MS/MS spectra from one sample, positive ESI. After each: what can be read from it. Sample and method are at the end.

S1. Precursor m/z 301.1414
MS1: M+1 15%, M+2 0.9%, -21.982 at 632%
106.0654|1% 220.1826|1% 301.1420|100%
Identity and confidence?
Composition C16H22NaO4+; not identified further. This scan alone may not settle the call. RT 9.6 min. CE 30.

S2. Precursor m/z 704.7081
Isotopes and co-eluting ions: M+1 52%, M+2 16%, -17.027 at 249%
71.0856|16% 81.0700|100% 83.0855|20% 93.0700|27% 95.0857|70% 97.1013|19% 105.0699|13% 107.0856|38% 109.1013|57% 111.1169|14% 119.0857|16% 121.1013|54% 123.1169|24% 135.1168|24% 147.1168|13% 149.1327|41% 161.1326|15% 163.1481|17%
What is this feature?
Tentative formulas, best first: C50H90N+ (100% of fragment height). If right, neutral C50H86, [M+NH4]+. Under C50H90N+: main product ions: 163.1481 C12H19+, 161.1326 C12H17+, 149.1327 C11H17+, 147.1168 C11H15+, 135.1168 C10H15+, 123.1169 C9H15+, 119.0857 C9H11+, 111.1169 C8H15+, 109.1013 C8H13+, 107.0856 C8H11+, 105.0699 C8H9+, 97.1013 C7H13+, 95.0857 C7H11+, 93.0700 C7H9+, 83.0855 C6H11+, 81.0700 C6H9+, 71.0856 C5H11+. RT 9.5 min. CE 30.

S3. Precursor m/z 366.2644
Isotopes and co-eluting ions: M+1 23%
88.1122|100%[C5H14N+] 304.2046|2%
Which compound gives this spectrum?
Best ion formula, uncertain: C21H36NO4+. RT 9.3 min. CE 30.

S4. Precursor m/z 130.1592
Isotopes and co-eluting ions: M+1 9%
74.0966|11%[C4H12N+ (C4H8 lost)] 88.1122|53%[C5H14N+ (C3H6 lost)] 130.1592|100%[C8H20N+ (precursor)]
Identity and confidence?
Composition C8H20N+; not identified further. Class: Organonitrogen compounds. RT 9.4 min. CE 30.

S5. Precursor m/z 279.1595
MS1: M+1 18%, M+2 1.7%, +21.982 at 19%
149.0235|100%[C8H5O3+ (C8H18O lost)] 205.0863|2%
What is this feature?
Tentatively Dibutyl phthalate, CCCCOC(=O)c1ccccc1C(=O)OCCCC or a related isomer (C16H22O4, [M+H]+). Class: Benzene and substituted derivatives. RT 9.4 min. CE 30.
Chance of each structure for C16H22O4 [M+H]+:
Dibutyl phthalate, CCCCOC(=O)c1ccccc1C(=O)OCCCC, p=44%
Diisobutyl phthalate, CC(C)COC(=O)c1ccccc1C(=O)OCC(C)C, p=6%
Octyl hydrogen phthalate, CCCCCCCCOC(=O)c1ccccc1C(=O)O, p=5%
something else, p=45%

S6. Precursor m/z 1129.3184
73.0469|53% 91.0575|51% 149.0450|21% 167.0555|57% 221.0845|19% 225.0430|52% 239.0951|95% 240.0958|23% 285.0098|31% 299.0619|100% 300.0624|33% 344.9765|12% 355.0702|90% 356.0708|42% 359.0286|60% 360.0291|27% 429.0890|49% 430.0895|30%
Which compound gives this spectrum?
Likely siloxane background ion. RT 9.3 min. CE 30.

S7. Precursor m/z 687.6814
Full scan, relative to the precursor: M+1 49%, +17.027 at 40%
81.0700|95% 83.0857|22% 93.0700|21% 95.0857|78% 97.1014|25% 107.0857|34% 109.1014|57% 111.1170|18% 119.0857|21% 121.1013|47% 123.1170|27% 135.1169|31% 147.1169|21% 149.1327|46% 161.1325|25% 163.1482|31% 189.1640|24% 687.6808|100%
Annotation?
Tentative formulas, best first: C50H87+ (100% of fragment height). If right, neutral C50H86, [M+H]+. Under C50H87+: main product ions: 189.1640 C14H21+, 163.1482 C12H19+, 161.1325 C12H17+, 149.1327 C11H17+, 147.1169 C11H15+, 135.1169 C10H15+, 123.1170 C9H15+, 119.0857 C9H11+, 111.1170 C8H15+, 109.1014 C8H13+, 107.0857 C8H11+, 97.1014 C7H13+, 95.0857 C7H11+, 93.0700 C7H9+, 83.0857 C6H11+, 81.0700 C6H9+. RT 9.6 min. CE 30.

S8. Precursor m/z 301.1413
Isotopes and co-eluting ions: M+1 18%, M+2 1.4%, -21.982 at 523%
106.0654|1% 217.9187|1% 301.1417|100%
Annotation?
Composition C16H22NaO4+; not identified further. This scan alone may not settle the call. RT 9.5 min. CE 30.

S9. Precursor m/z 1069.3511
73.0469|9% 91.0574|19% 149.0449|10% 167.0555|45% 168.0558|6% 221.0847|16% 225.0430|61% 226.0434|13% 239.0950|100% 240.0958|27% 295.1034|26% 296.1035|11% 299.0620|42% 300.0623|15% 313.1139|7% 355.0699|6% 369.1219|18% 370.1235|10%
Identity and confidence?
Likely siloxane background ion. RT 9.6 min. CE 30.

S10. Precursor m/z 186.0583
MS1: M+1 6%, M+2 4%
93.0574|1%[C6H7N+•] 106.0652|6%[C7H8N+ (CH4O2S lost)] 168.0477|2%[C8H10NOS+ (H2O lost)] 186.0582|100%[C8H12NO2S+ (precursor)]
Annotation?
Best ion formula, uncertain: C8H12NO2S+. The call may need more than this one scan. RT 9.5 min. CE 30.

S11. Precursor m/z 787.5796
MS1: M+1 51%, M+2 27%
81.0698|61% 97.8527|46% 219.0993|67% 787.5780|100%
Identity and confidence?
Best ion formula, uncertain: C53H80KO2+. This ion alone may not settle the call. RT 9.3 min. CE 30.

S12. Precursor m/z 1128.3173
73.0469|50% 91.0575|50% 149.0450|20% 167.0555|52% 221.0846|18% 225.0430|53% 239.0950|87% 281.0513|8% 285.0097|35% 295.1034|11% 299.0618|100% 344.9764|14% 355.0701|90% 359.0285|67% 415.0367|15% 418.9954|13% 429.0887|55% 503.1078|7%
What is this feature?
Likely siloxane background ion. RT 9.3 min. CE 30.

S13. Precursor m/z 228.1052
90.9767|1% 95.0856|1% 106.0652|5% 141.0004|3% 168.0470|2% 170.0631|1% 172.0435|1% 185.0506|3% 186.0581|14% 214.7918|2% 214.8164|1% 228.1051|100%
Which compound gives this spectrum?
Tentative formulas, best first: C11H18NO2S+ (62% of fragment height). If right, neutral C11H17NO2S, [M+H]+. Under C11H18NO2S+: fragment formulas: 186.0581 C8H12NO2S+, 172.0435 C7H10NO2S+, 168.0470 C8H10NOS+, 141.0004 C6H5O2S+, 106.0652 C7H8N+, 95.0856 C7H11+. Neutral losses: C3H6 to 186.0581. RT 9.5 min. CE 30.

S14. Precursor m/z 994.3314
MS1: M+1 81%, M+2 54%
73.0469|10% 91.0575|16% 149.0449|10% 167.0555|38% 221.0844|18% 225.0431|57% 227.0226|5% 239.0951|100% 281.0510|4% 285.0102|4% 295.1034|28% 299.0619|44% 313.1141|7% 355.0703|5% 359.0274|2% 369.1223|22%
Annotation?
Likely siloxane background ion. RT 9.2 min. CE 30.

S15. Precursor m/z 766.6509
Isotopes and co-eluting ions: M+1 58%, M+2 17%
81.0700|79%[C6H9+] 93.0700|21%[C7H9+] 95.0856|64%[C7H11+] 107.0856|29%[C8H11+] 109.1013|46%[C8H13+] 119.0858|14%[C9H11+] 121.1013|34% 123.1169|30%[C9H15+] 133.1014|12%[C10H13+] 135.1169|26%[C10H15+] 137.1327|15%[C10H17+] 147.1169|14%[C11H15+] 149.1326|34%[C11H17+] 151.0755|100%[C9H11O2+] 161.1326|13%[C12H17+] 163.1481|16%[C12H19+] 175.1481|11%[C13H19+] 177.1639|12%[C13H21+]
Best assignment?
[M+NH4]+ of C53H80O2; best candidate, uncertain: Plastoquinone, CC(C)=CCCC(C)=CCCC(C)=CCCC(C)=CCCC(C)=CCCC(C)=CCCC(C)=CCCC(C)=CCCC(C)=CCC1=CC(=O)C(C)=C(C)C1=O. Class: Prenol lipids. RT 9.3 min. CE 30.
Chance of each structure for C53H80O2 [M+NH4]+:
Plastoquinone, CC(C)=CCCC(C)=CCCC(C)=CCCC(C)=CCCC(C)=CCCC(C)=CCCC(C)=CCCC(C)=CCCC(C)=CCC1=CC(=O)C(C)=C(C)C1=O, p=67%
something else, p=33%

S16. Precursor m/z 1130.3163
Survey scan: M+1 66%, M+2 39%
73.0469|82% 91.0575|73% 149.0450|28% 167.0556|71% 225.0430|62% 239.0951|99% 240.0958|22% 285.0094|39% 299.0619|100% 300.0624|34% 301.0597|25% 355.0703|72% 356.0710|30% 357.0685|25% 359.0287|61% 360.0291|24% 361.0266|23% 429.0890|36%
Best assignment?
Likely siloxane background ion. RT 9.3 min. CE 30.

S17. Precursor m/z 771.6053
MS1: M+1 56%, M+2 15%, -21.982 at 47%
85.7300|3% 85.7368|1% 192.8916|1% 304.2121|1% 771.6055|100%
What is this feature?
Best ion formula, uncertain: C53H80NaO2+. This ion alone may not settle the call. RT 9.3 min. CE 30.

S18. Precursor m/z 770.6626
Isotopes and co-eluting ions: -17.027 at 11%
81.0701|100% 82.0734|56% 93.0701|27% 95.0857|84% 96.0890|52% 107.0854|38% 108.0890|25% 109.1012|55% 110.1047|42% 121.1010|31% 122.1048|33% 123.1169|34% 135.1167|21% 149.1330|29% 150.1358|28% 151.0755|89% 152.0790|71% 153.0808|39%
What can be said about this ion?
Small ions: 151.0755 C9H11O2+, 149.1330 C11H17+, 135.1167 C10H15+, 123.1169 C9H15+, 109.1012 C8H13+, 107.0854 C8H11+, 95.0857 C7H11+, 93.0701 C7H9+, 81.0701 C6H9+. RT 9.3 min. CE 30.

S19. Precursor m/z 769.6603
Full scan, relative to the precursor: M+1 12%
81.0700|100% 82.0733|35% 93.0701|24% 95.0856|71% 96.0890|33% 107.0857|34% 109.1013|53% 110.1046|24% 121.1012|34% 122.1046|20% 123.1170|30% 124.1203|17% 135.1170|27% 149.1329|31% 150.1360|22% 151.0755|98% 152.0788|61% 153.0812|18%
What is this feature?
Small ions: 151.0755 C9H11O2+, 149.1329 C11H17+, 135.1170 C10H15+, 123.1170 C9H15+, 109.1013 C8H13+, 107.0857 C8H11+, 95.0856 C7H11+, 93.0701 C7H9+, 81.0700 C6H9+. RT 9.3 min. CE 30.

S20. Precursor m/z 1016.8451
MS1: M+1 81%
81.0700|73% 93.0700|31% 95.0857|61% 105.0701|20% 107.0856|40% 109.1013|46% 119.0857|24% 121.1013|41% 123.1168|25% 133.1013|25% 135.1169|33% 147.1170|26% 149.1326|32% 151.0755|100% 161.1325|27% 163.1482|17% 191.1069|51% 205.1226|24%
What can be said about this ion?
Small ions: 163.1482 C12H19+, 161.1325 C12H17+, 151.0755 C9H11O2+, 149.1326 C11H17+, 147.1170 C11H15+, 135.1169 C10H15+, 133.1013 C10H13+, 123.1168 C9H15+, 119.0857 C9H11+, 109.1013 C8H13+, 107.0856 C8H11+, 105.0701 C8H9+, 95.0857 C7H11+, 93.0700 C7H9+, 81.0700 C6H9+. RT 9.6 min. CE 30.

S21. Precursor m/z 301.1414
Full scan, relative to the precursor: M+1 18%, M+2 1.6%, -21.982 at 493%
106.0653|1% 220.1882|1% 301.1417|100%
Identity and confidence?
Composition C16H22NaO4+; not identified further. This scan alone may not settle the call. RT 9.5 min. CE 30.

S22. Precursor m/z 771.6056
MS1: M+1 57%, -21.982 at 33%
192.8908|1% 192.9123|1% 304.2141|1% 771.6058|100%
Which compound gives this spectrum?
Best ion formula, uncertain: C53H80NaO2+. This ion alone may not settle the call. RT 9.3 min. CE 30.

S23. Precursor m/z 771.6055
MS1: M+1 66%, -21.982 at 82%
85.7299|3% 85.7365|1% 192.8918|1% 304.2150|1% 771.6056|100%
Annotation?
Best ion formula, uncertain: C53H80NaO2+. This ion alone may not settle the call. RT 9.3 min. CE 30.

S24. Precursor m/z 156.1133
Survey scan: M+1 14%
84.0809|13%[C5H10N+ (C2H4N2O lost)] 111.0917|100%[C6H11N2+ (CH3NO lost)] 112.0757|5%[C6H10NO+ (CH4N2 lost)] 156.1133|15%[C7H14N3O+ (precursor)]
What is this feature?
Likely formula C7H13N3O ([M+H]+, ion C7H14N3O+). Class: Carboxylic acids and derivatives. RT 9.5 min. CE 30.

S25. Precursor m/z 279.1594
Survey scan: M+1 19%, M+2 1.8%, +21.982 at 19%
149.0235|100%[C8H5O3+ (C8H18O lost)] 205.0860|2%
Best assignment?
Tentatively Dibutyl phthalate, CCCCOC(=O)c1ccccc1C(=O)OCCCC or a related isomer (C16H22O4, [M+H]+). Class: Benzene and substituted derivatives. RT 9.4 min. CE 30.
Chance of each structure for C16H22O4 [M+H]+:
Dibutyl phthalate, CCCCOC(=O)c1ccccc1C(=O)OCCCC, p=44%
Diisobutyl phthalate, CC(C)COC(=O)c1ccccc1C(=O)OCC(C)C, p=6%
Octyl hydrogen phthalate, CCCCCCCCOC(=O)c1ccccc1C(=O)O, p=5%
something else, p=45%

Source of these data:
Organism: Arabidopsis thaliana
Acquired on: Thermo Q Exactive HF hybrid Orbitrap
This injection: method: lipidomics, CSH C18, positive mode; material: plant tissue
Study: Arabidopsis Nit1 knockout metabolomics
Repository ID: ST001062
